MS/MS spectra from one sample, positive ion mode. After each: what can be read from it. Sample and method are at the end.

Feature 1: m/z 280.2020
58.0656 (9, C3H8N+), 75.0831 (2), 81.8940 (2), 90.9766 (5), 93.9460 (2), 108.0690 (2), 147.0956 (2), 209.8643 (2), 221.1649 (18, C13H21N2O+ (loss of C2H5NO)), 222.1489 (100, C13H20NO2+ (loss of C2H6N2)), 223.1525 (12), 224.9226 (3), 237.1598 (6, C13H21N2O2+ (loss of C2H5N)), 251.1753 (20, C14H23N2O2+ (loss of CH3N)), 280.2019 (28, precursor)
Result: Ion formula probably C15H26N3O2+. (p = 0.61). Observed at 2.2 min.

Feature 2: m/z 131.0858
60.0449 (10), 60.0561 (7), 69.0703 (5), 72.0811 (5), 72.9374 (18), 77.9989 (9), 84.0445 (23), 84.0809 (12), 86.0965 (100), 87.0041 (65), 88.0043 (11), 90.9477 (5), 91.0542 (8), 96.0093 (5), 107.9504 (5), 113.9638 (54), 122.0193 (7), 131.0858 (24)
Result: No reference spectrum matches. Formula: undetermined. Fragments with one fitting formula: 91.0542 C7H7+. Observed at 2.6 min.

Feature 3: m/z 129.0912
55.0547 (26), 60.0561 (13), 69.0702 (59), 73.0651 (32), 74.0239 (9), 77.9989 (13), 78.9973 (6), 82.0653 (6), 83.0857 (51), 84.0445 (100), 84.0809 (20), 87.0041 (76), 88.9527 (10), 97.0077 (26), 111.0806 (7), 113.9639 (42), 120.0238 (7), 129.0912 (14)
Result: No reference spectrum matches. Formula: undetermined. Neutral losses: CH2O2 to 83.0857, C2H4O2 to 69.0702. Fragments with one fitting formula: 84.0809 C5H10N+, 84.0445 C4H6NO+, 83.0857 C6H11+, 82.0653 C5H8N+, 73.0651 C4H9O+, 69.0702 C5H9+, 55.0547 C4H7+. Commonly read as 84.0809 (lysine or pipecolate immonium), 84.0445 (glutamate or glutamine fragment), though other structures fit. Observed at 2.3 min.

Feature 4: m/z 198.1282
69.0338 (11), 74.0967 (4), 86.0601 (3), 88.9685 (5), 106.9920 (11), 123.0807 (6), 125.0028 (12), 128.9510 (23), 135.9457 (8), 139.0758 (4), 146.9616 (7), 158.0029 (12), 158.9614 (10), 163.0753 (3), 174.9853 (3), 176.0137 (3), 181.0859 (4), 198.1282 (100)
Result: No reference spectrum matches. Formula: undetermined. Fragments with one fitting formula: 74.0967 C4H12N+. Observed at 2.3 min.

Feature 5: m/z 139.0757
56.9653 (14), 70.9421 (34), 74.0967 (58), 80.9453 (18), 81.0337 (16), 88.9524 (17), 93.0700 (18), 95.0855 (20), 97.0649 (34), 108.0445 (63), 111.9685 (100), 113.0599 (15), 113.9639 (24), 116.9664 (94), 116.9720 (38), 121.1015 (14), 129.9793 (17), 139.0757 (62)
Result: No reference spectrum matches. Formula: undetermined. Neutral losses: C2H2O to 97.0649, CO2 to 95.0855, CH2O2 to 93.0700. Fragments with one fitting formula: 95.0855 C7H11+, 93.0700 C7H9+, 81.0337 C5H5O+, 74.0967 C4H12N+. Observed at 2.3 min.

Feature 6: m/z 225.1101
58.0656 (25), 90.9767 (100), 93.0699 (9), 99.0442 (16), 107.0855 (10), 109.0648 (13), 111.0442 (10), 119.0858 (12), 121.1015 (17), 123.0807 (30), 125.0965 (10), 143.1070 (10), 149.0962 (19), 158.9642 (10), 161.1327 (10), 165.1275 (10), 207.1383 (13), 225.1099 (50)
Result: Ion formula probably C10H18NaO4+. Another ion of the same compound would help confirm this. Observed at 2.5 min.

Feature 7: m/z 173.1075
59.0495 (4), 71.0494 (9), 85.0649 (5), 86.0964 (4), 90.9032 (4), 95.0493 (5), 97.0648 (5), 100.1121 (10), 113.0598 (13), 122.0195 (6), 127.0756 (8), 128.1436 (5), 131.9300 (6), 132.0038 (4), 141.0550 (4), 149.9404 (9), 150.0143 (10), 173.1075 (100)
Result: Ion formula probably C11H13N2+. This spectrum alone may not be enough to confirm it. Observed at 2.1 min.

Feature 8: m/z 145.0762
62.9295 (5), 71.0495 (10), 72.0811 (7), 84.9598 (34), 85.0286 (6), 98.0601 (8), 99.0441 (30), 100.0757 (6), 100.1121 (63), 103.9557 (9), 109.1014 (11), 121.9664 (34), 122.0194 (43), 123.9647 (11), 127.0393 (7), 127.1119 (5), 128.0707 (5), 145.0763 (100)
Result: Ion formula probably C9H9N2+. This spectrum alone may not be enough to confirm it. Some main peaks are unassigned, so the spectrum may be mixed. Observed at 2.5 min.

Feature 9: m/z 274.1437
58.0656 (20, C3H8N+), 90.9767 (10), 99.0441 (10, C5H7O2+), 137.0602 (8, C8H9O2+), 143.0494 (16, C10H7O+), 150.0916 (9, C9H12NO+), 153.0914 (8, C9H13O2+), 155.0855 (13, C12H11+), 161.0595 (8, C10H9O2+), 175.0753 (8, C11H11O2+ (loss of C5H9NO)), 183.0809 (21, C13H11O+ (loss of C3H9NO2)), 191.0706 (16, C11H11O3+ (loss of C5H9N)), 193.1230 (13, C12H17O2+ (loss of C4H3NO)), 211.1330 (20), 215.1065 (60, C14H15O2+ (loss of C2H5NO)), 216.1015 (13, C13H14NO2+ (loss of C3H6O)), 216.1107 (9), 274.1435 (100, precursor)
Result: Ion C16H20NO3+, likely [M+H]+ of C16H19NO3; structure open. (p = 0.83). Observed at 2.6 min.
Structure candidates for C16H19NO3 [M+H]+, most likely first: COc1cc(C23C=CC(=O)CC2N(C)CC3)ccc1O, p=30% | COc1cc2c(cc1O)CN1CCC23CCC(=O)CC13, p=5% | not listed, p=65%

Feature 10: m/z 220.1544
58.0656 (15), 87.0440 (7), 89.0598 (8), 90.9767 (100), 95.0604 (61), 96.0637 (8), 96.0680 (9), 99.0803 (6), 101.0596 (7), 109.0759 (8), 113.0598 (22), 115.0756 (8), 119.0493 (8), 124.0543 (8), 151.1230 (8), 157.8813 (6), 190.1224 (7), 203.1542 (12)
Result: Ion formula C10H22NO4+; adduct and structure open. This scan alone may not settle the call. Some main peaks are unassigned, so the spectrum may be mixed. Observed at 2.5 min.

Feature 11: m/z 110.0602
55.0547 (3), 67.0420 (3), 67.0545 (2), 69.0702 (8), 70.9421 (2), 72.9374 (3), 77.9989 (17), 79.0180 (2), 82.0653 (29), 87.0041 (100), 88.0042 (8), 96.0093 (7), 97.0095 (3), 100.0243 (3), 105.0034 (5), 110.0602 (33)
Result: Ion formula C6H8NO+; adduct and structure open. This scan alone may not settle the call. Some main peaks are unassigned, so the spectrum may be mixed. Observed at 2.3 min.

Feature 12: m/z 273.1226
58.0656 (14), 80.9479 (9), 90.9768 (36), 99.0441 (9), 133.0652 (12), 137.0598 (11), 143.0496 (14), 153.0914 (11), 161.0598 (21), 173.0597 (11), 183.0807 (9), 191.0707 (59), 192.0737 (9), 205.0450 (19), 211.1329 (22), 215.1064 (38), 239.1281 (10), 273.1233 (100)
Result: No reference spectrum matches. Formula: undetermined. Fragments with one fitting formula: 58.0656 C3H8N+. Observed at 2.6 min.

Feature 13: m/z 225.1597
58.0656 (1), 90.9767 (14), 95.0604 (2), 96.0683 (1), 99.0442 (2), 107.0857 (1), 109.0762 (1), 121.1013 (1), 123.0805 (2, C8H11O+), 139.1121 (1), 151.1230 (1), 165.1388 (6, C10H17N2+ (loss of C2H4O2)), 167.1068 (1), 179.1181 (6, C10H15N2O+ (loss of C2H6O)), 193.1340 (45, C11H17N2O+ (loss of CH4O)), 194.1375 (6), 207.1004 (1), 225.1598 (100, precursor)
Result: Ion C12H21N2O2+, likely [M+H]+ of C12H20N2O2; structure open. This scan alone may not settle the call. (p = 0.73). Observed at 2.5 min.

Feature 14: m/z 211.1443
69.0701 (6, C5H9+), 70.0654 (9, C4H8N+), 83.0605 (17, C4H7N2+), 86.0965 (18, C5H12N+), 88.0758 (5, C4H10NO+), 93.0699 (4, C7H9+), 95.0491 (4, C6H7O+), 99.0440 (9, C5H7O2+), 105.0337 (8, C7H5O+), 107.0855 (9, C8H11+), 109.0650 (8, C7H9O+), 111.0807 (9, C7H11O+), 125.0964 (7, C8H13O+ (loss of C3H6N2O)), 149.0598 (17), 153.0912 (9, C9H13O2+ (loss of C2H6N2)), 155.1067 (5, C9H15O2+ (loss of C2H4N2)), 183.1496 (6, C10H19N2O+ (loss of CO)), 211.1443 (100, precursor)
Result: Ion C11H19N2O2+, likely [M+H]+ of C11H18N2O2; structure open. (p = 0.78). Observed at 2.4 min.

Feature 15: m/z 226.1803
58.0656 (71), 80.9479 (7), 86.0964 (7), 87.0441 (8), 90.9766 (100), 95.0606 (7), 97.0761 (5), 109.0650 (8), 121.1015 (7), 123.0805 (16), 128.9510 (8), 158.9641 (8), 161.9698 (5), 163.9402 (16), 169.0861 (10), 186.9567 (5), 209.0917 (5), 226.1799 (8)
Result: Ion formula probably C13H24NO2+. Another ion of the same compound would help confirm this. Some main peaks are unassigned, so the spectrum may be mixed. Observed at 2.2 min.

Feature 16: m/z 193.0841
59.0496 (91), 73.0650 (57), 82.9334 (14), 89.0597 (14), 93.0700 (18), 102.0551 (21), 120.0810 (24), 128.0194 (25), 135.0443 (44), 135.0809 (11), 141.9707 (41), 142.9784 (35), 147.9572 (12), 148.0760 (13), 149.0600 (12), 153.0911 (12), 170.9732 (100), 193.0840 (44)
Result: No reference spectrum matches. Formula: undetermined. Fragments with one fitting formula: 120.0810 C8H10N+, 93.0700 C7H9+, 89.0597 C4H9O2+, 73.0650 C4H9O+, 59.0496 C3H7O+. Commonly read as 120.0810 (phenylalanine immonium), though other structures fit. Observed at 2.4 min.

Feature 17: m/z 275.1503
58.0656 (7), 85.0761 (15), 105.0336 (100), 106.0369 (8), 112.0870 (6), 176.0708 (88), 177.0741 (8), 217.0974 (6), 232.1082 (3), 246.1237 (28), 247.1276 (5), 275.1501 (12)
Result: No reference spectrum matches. Candidate ion formulas, none certain: C14H19N4O2+ (84% of fragment height). Top candidate: [M+H]+ of C14H18N4O2. Under C14H19N4O2+: peaks explained: 246.1237 C13H16N3O2+, 217.0974 C12H13N2O2+, 176.0708 C10H10NO2+, 112.0870 C5H10N3+, 105.0336 C7H5O+, 85.0761 C4H9N2+, 58.0656 C3H8N+. Observed at 2.4 min.

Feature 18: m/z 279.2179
58.0656 (6, C3H8N+), 84.0809 (17, C5H10N+), 85.0649 (6, C5H9O+), 85.0761 (10, C4H9N2+), 94.0652 (16, C6H8N+), 96.0808 (10, C6H10N+), 122.0966 (16, C8H12N+), 162.1277 (2), 163.1116 (2), 168.1386 (3), 180.1385 (100, C11H18NO+ (loss of C4H9N3)), 181.1419 (14), 209.1651 (83, C12H21N2O+ (loss of C3H6N2)), 210.1686 (10), 221.1646 (2), 250.1913 (4), 279.2181 (6, precursor)
Result: Ion C15H27N4O+, likely [M+H]+ of C15H26N4O; structure open. (p = 0.77). Observed at 2.5 min.

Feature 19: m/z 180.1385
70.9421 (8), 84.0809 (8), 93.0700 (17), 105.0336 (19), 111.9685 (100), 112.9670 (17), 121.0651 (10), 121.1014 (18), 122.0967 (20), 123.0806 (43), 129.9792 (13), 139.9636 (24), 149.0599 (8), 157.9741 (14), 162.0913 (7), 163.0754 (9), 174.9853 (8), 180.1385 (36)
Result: Ion formula probably C11H18NO+. Observed at 2.4 min.

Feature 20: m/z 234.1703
58.0657 (10, C3H8N+), 86.0965 (100, C5H12N+), 97.0650 (11, C6H9O+), 111.0443 (8, C6H7O2+), 111.0806 (20, C7H11O+), 113.0600 (4), 113.9641 (4), 121.0158 (3), 139.0756 (17, C8H11O2+ (loss of C3H13NO2)), 142.1597 (5, C9H20N+ (loss of C2H4O4)), 152.0714 (4), 167.0707 (8), 171.1022 (6, C9H15O3+ (loss of C2H9NO)), 193.9306 (8), 197.8098 (3), 198.1453 (3), 199.0970 (6), 217.0972 (6)
Result: Ion formula probably C11H24NO4+. (p = 0.71). Observed at 2.3 min.

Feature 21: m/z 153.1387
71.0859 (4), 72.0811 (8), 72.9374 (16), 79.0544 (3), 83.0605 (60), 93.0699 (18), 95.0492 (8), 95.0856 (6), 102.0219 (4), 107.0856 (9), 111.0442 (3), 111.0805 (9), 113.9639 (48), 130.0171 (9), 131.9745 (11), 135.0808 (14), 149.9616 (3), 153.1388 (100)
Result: Ion formula C9H17N2+; adduct and structure open. This scan alone may not settle the call. Observed at 2.2 min.

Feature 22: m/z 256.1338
58.0656 (17, C3H8N+), 83.0605 (4), 89.0598 (5), 97.0649 (5, C6H9O+), 98.0600 (3, C5H8NO+), 99.0441 (4, C5H7O2+), 109.0650 (3, C7H9O+), 121.1016 (3, C9H13+), 123.0442 (4, C7H7O2+), 133.0861 (3), 137.0966 (3, C9H13O+), 153.0907 (3, C9H13O2+), 158.9277 (4), 163.0390 (3), 167.0855 (5, C13H11+ (loss of C3H7NO2)), 186.9228 (3), 199.1331 (3), 256.1332 (100, precursor)
Result: Ion C16H18NO2+, likely [M+H]+ of C16H17NO2; structure open. (p = 0.81). Observed at 2.5 min.

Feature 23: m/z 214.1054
88.0758 (14, C4H10NO+), 93.0699 (8, C7H9+), 95.0856 (9, C7H11+), 97.0647 (6, C6H9O+), 99.0441 (14, C5H7O2+), 100.1121 (6, C6H14N+), 107.0856 (16, C8H11+), 109.0650 (32, C7H9O+), 123.0807 (7, C8H11O+ (loss of H6NNaO3)), 135.0807 (10), 137.0963 (8), 153.0905 (7), 155.1068 (8), 165.0912 (10), 177.0908 (5), 181.0857 (6), 183.1019 (9), 214.1051 (100, precursor)
Result: Ion formula probably C8H17NNaO4+. Another ion of the same compound would help confirm this. (p = 0.59). Observed at 2.3 min.

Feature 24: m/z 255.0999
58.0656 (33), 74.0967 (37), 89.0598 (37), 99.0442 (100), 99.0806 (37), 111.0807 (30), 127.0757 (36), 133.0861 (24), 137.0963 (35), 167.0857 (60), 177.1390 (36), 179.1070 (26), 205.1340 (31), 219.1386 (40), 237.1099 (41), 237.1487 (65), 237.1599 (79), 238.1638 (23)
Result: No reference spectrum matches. Formula: undetermined. Fragments with one fitting formula: 127.0757 C7H11O2+, 111.0807 C7H11O+, 89.0598 C4H9O2+, 74.0967 C4H12N+, 58.0656 C3H8N+. Commonly read as 89.0598 (polyethylene glycol unit), though other structures fit. Observed at 2.6 min.

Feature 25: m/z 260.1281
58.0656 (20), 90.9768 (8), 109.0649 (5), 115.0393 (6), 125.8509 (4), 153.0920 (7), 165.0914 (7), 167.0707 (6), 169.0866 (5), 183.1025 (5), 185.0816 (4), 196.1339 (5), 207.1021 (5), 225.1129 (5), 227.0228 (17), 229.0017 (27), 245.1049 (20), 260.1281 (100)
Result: Ion formula probably C15H18NO3+. Observed at 2.3 min.

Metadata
Run details: a blank or control run
